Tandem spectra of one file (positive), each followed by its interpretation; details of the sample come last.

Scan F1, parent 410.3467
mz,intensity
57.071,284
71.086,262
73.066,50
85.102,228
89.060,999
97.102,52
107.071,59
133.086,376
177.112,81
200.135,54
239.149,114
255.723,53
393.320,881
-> [M+NH4]+ of C21H44O6; a weak lead is 2-[2-[2-[2-(2-undecoxyethoxy)ethoxy]ethoxy]ethoxy]ethanol, CCCCCCCCCCCOCCOCCOCCOCCOCCO or something close to it. Likely class: Organooxygen compounds. RT = 35.7 min.
Ranked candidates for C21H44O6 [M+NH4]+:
2-[2-[2-[2-(2-undecoxyethoxy)ethoxy]ethoxy]ethoxy]ethanol, CCCCCCCCCCCOCCOCCOCCOCCOCCO: 57%
CC(C)CCCCCCCCOCCOCCOCCOCCOCCO: 6%
CCCCCCCC(C)CCOCCOCCOCCOCCOCCO: 5%
CCC(C)CCCCCCCOCCOCCOCCOCCOCCO: 5%
something else: 27%

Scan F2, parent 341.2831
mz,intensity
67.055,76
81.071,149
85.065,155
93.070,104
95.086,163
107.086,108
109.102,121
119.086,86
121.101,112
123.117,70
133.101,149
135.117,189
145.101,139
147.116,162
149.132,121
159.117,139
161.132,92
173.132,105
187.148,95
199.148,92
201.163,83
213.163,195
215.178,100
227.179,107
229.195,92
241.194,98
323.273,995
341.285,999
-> Precursor loses H2O to 323.273. Composition C24H37O+; not identified further. RT = 35.7 min.
Ranked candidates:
CC(CCC=O)C1CCC2C3CCC4CC(O)CCC4(C)C3=CCC12C as [M+H-H2O]+: 4%
CC(=O)CCCC1CCC2C3CC=C4CC(O)CCC4(C)C3CCC12C as [M+H-H2O]+: 3%
Lithocholic acid, CC(CCC(=O)O)C1CCC2C3CCC4CC(O)CCC4(C)C3CCC12C as [M+H-2H2O]+: 3%
something else: 90%

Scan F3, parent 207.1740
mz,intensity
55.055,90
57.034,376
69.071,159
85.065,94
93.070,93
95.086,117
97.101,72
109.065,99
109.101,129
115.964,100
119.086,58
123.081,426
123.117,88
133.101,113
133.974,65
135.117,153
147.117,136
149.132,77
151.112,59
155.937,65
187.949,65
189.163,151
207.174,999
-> Precursor loses H2O to 189.163, C4H8 to 151.112. Tentatively 1-(2,6,6-Trimethyl-1-cyclohexen-1-yl)-1-penten-3-one, CCC(=O)C=CC1=C(C)CCCC1(C)C (C14H22O, [M+H]+). RT = 35.7 min.
Ranked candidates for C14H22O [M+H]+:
1-(2,6,6-Trimethyl-1-cyclohexen-1-yl)-1-penten-3-one, CCC(=O)C=CC1=C(C)CCCC1(C)C: 59%
6-(2,4,4-trimethylcyclopentylidene)hex-4-en-3-one, CCC(=O)C=CC=C1CC(C)(C)CC1C: 6%
1-(5,6,6-trimethylcyclohexen-1-yl)pent-1-en-3-one, CCC(=O)C=CC1=CCCC(C)C1(C)C: 4%
something else: 31%

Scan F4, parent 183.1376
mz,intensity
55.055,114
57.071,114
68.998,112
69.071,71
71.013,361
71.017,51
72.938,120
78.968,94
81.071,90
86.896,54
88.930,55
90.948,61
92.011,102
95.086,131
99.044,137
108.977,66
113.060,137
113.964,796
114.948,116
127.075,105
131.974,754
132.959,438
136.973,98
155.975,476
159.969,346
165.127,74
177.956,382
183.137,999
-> Precursor loses C4H8 to 127.075. Best ion formula, uncertain: C11H19O2+. The call may need more than this one scan. Much of the strong signal is not assigned to this ion. RT = 35.7 min

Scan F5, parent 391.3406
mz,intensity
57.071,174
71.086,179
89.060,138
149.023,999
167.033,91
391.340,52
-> Likely formula C22H46O5 ([M+H]+, ion C22H47O5+). RT = 35.8 min

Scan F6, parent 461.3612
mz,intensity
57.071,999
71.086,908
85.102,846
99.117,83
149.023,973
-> [M+H]+ of C29H48O4; a weak lead is CC(C)CCCCCCCCOC(=O)c1ccccc1C(=O)OCCCCCCCC(C)C or something close to it. Likely class: Benzene and substituted derivatives. RT = 35.8 min.
Ranked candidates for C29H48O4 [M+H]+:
CC(C)CCCCCCCCOC(=O)c1ccccc1C(=O)OCCCCCCCC(C)C: 16%
1-O-decyl 2-O-undecyl benzene-1,2-dicarboxylate, CCCCCCCCCCCOC(=O)c1ccccc1C(=O)OCCCCCCCCCC: 8%
CC(C)CCCCCCCCCCOC(=O)c1ccccc1C(=O)OCCCCCC(C)C: 5%
1-O-decyl 2-O-(9-methyldecyl) benzene-1,2-dicarboxylate, CCCCCCCCCCOC(=O)c1ccccc1C(=O)OCCCCCCCCC(C)C: 4%
2-O-(8-methylnonyl) 1-O-undecyl benzene-1,2-dicarboxylate, CCCCCCCCCCCOC(=O)c1ccccc1C(=O)OCCCCCCCC(C)C: 3%
something else: 64%

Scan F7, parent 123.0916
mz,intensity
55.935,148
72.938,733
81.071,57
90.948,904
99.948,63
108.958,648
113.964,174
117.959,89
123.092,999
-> Reads as inorganic or metal-containing ion. A better scan would help confirm this. RT = 35.8 min

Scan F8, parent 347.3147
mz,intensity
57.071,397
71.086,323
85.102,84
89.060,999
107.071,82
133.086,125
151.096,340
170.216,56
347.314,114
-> [M+H]+ of C20H42O4; a weak lead is 2-[2-(2-tetradecoxyethoxy)ethoxy]ethanol, CCCCCCCCCCCCCCOCCOCCOCCO or something close to it. Likely class: Organooxygen compounds. RT = 35.8 min.
Ranked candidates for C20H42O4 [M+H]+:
2-[2-(2-tetradecoxyethoxy)ethoxy]ethanol, CCCCCCCCCCCCCCOCCOCCOCCO: 41%
something else: 59%

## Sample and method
Mass spectrometer: Q Exactive
Study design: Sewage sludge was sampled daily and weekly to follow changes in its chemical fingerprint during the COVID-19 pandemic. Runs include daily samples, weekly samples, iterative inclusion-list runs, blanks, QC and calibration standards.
Material: sewage sludge
Method: iterative inclusion list acquisition
Project: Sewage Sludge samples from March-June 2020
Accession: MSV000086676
